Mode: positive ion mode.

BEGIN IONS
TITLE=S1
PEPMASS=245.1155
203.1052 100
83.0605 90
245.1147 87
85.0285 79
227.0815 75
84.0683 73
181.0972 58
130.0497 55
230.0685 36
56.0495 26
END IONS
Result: Losses from the precursor: C2H2O to 203.1052. By mass alone: 85.0285 C4H5O2+, 83.0605 C4H7N2+, 56.0495 C3H6N+. Collision energy 30.

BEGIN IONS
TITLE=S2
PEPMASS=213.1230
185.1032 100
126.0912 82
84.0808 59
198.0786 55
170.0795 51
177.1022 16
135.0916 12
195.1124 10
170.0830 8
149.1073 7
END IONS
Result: Best ion formula, uncertain: C10H17N2O3+. The call may need more than this one scan. Collision energy 30.

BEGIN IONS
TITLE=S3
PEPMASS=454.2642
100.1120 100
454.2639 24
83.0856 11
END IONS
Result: Tentative formulas, best first: C20H40NO10+, score 0.81. By mass alone: 100.1120 C6H14N+, 83.0856 C6H11+. Collision energy 30.
